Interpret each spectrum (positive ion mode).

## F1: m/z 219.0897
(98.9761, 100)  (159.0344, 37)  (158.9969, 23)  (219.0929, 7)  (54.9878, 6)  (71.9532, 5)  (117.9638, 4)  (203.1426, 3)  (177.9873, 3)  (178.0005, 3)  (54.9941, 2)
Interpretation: Likely metal adduct ion. Eluted at 7 s.

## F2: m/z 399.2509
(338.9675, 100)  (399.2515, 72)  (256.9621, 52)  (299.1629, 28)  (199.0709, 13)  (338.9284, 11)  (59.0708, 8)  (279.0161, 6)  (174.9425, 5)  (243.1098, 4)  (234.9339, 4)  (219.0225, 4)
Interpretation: Tentative composition C18H40O7P+. Much of the strong signal is not assigned to this ion. Eluted at 10 s.

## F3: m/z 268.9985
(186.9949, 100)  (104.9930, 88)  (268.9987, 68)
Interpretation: Reads as salt cluster ion (C6H9O6Na4+). Eluted at 21 s.

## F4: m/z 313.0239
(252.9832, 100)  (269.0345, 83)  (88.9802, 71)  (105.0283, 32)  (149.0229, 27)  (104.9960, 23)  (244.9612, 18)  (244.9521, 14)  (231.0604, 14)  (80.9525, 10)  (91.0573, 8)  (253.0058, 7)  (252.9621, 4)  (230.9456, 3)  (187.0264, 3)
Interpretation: Neutral losses: CO2 to 269.0345, C5H8 to 244.9612. No confident formula. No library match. Eluted at 21 s.

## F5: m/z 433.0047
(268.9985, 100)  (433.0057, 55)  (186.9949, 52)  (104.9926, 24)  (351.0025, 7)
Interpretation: Reads as salt cluster ion (C10H15O10Na6+). Eluted at 22 s.

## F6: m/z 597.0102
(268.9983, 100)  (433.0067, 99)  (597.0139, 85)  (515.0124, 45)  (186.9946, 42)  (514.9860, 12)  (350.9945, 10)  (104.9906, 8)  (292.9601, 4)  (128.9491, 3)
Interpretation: Reads as salt cluster ion (C14H21O14Na8+). Eluted at 23 s.

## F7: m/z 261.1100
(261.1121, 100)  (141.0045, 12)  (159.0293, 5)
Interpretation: Tentative composition C13H18NaO4+. This ion alone may not settle the call. Eluted at 24 s.

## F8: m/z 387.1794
(387.1844, 100)[C22H27O6+ (precursor)]  (105.0705, 85)[C8H9+]  (121.0665, 13)[C8H9O+]  (79.0550, 6)[C6H7+]  (93.0709, 5)[C7H9+]  (369.1729, 5)[C22H25O5+]  (83.0492, 4)[C5H7O+]  (119.0465, 3)  (267.1225, 3)  (77.0386, 3)  (69.0335, 2)  (281.1057, 2)  (147.0667, 2)  (233.0963, 2)  (91.0581, 2)
Interpretation: C22H27O6+; most likely C22H26O6 as [M+H]+. No structure assigned. Eluted at 36 s.
Ranked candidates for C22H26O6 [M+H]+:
- Cc1ccc(C2OC3COC(c4ccc(C)cc4)OC3C(C(O)CO)O2)cc1 0.51
- Cc1ccc(C2OCC(C3OC(c4ccc(C)cc4)OC3C(O)CO)O2)cc1 0.05
- Cc1ccc(C2OCC(C(O)C(O)C3COC(c4ccc(C)cc4)O3)O2)cc1 0.04
- other 0.40

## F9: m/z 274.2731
(274.2751, 100)[C16H36NO2+ (precursor)]  (212.2374, 47)[C14H30N+]  (173.1297, 10)  (239.1236, 9)  (131.0798, 9)  (154.9851, 5)  (256.1580, 5)  (225.0889, 4)  (172.9946, 4)  (221.1251, 3)  (211.1595, 3)  (201.0432, 3)  (197.0984, 3)  (183.0936, 3)  (257.1732, 2)  (239.1598, 2)  (229.1756, 2)  (113.9517, 2)  (165.0653, 2)  (89.0369, 2)  (88.1141, 2)  (233.0690, 1)  (214.0199, 1)  (186.0889, 1)  (173.0132, 1)  (172.9794, 1)  (153.9957, 1)  (58.0689, 1)  (112.9880, 1)  (102.0975, 1)
Interpretation: Tentative composition C16H36NO2+. Eluted at 44 s.

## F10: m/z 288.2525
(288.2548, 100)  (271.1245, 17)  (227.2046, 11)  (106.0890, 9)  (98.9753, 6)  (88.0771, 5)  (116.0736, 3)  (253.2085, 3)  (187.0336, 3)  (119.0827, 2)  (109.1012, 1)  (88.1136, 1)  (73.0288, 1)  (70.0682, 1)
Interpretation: Composition C16H34NO3+; not identified further. Eluted at 52 s.

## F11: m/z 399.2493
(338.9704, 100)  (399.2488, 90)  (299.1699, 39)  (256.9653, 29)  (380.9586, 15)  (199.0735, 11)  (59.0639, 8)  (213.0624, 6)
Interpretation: Tentative composition C18H40O7P+. Much of the strong signal is not assigned to this ion. Eluted at 53 s.

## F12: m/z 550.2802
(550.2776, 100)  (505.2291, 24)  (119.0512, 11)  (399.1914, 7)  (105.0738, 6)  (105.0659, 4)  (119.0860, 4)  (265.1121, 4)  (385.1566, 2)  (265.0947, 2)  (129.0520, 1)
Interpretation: By mass alone: 119.0860 C9H11+. Tentative formulas, best first: C27H45NNaO7S+ (score 0.21, explains 100%). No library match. Eluted at 59 s.

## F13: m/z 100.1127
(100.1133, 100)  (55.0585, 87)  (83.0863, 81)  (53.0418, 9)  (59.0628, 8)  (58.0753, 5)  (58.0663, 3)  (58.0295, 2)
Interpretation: Composition C6H14N+; not identified further. Eluted at 59 s.

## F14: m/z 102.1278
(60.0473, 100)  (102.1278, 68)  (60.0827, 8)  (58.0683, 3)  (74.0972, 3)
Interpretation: Tentative composition C6H16N+. Eluted at 60 s.

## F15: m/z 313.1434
(149.0223, 100)[C8H5O3+]  (313.1394, 47)  (91.0551, 45)[C7H7+]  (205.0810, 13)  (65.0383, 5)[C5H5+]  (128.9479, 3)  (271.9394, 2)
Interpretation: [M+H]+ of C19H20O4; probably Benzyl butyl phthalate, CCCCOC(=O)c1ccccc1C(=O)OCc1ccccc1 or a near isomer. Class: Benzene and substituted derivatives. Eluted at 60 s.
Ranked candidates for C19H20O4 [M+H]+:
- Benzyl butyl phthalate, CCCCOC(=O)c1ccccc1C(=O)OCc1ccccc1 0.45
- other 0.55

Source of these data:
Material: lipid standards
Method: positive ion mode
Run type: standard
Dataset: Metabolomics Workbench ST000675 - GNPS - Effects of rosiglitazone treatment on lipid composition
